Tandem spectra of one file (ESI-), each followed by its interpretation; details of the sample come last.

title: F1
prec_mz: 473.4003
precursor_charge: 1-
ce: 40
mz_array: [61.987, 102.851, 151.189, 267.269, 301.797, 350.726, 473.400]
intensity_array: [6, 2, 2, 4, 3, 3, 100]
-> Tentative composition C31H53O3-. A better scan would help confirm this. Elutes at 687 s.

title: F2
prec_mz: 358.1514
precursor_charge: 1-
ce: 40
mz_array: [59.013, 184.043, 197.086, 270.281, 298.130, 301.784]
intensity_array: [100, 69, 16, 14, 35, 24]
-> Tentative composition C16H24NO8-. Elutes at 687 s.

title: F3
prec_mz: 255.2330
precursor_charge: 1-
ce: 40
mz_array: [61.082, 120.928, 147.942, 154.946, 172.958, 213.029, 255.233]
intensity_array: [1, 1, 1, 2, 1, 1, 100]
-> Tentative composition C16H31O2-. A better scan would help confirm this. Elutes at 688 s.

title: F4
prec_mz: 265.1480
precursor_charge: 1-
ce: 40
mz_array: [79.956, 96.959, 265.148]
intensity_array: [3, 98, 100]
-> Tentative composition C12H25O4S-. Elutes at 688 s.

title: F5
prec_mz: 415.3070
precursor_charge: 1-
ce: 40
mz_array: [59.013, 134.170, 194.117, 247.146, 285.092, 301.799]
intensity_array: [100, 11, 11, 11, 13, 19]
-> Tentative composition C23H43O6-. Elutes at 688 s.

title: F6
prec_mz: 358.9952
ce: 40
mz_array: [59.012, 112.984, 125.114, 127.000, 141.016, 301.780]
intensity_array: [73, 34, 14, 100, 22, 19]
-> Reads as salt cluster ion (C8H9O8F3Na3-). Elutes at 688 s.

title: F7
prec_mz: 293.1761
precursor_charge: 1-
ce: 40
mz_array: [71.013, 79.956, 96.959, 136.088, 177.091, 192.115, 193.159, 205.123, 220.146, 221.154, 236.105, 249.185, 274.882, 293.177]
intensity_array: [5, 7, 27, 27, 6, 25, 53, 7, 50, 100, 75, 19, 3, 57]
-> Mass differences fit CO2 to 249.185. Elutes at 689 s.

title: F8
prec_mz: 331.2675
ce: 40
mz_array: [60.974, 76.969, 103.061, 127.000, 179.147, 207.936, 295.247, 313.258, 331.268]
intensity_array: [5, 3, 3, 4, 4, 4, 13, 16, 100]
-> Candidate ion formulas, none certain: C19H39O2S- 0.51. If right, neutral C19H40O2S, [M-H]-. Assuming C19H39O2S-: assigned ions: 313.258 C19H37OS-, 295.247 C19H35S-. Elutes at 689 s.

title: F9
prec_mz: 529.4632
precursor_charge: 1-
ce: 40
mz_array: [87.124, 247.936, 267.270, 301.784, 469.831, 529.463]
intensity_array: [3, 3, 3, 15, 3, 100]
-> Tentative composition C35H61O3-. Elutes at 689 s.

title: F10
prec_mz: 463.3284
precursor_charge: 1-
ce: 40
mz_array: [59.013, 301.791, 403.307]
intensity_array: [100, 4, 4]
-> Tentative composition C24H47O8-. A better scan would help confirm this. Elutes at 691 s.

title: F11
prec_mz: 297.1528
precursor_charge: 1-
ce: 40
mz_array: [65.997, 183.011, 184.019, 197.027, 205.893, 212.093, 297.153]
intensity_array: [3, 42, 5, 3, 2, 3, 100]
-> Reads as metal adduct ion. Elutes at 691 s.

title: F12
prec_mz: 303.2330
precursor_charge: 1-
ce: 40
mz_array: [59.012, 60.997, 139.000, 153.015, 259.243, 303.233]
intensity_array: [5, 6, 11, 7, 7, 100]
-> Tentative composition C20H31O2-. A better scan would help confirm this. Elutes at 691 s.

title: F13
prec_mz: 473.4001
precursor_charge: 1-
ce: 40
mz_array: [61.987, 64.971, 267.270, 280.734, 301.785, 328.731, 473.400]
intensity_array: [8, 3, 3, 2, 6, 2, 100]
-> Tentative composition C31H53O3-. A better scan would help confirm this. Elutes at 692 s.

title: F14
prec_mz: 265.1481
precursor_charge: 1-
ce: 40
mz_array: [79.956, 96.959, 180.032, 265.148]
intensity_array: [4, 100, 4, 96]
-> Tentative composition C12H25O4S-. A better scan would help confirm this. Elutes at 693 s.

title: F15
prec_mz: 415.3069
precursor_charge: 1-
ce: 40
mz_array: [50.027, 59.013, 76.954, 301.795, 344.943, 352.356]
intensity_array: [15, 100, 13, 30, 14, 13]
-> Tentative composition C23H43O6-. A better scan would help confirm this. Elutes at 693 s.

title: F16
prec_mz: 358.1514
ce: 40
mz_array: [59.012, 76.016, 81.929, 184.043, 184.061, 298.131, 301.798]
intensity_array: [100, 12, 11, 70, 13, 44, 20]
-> Tentative composition C16H24NO8-. Elutes at 693 s.

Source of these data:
Species: Homo sapiens
Instrument: Thermo Q Exactive HF hybrid Orbitrap
Time: 4 days
Material: A549 cells
Strain: A549
Treatment: mock infection (DMEM only)
Study: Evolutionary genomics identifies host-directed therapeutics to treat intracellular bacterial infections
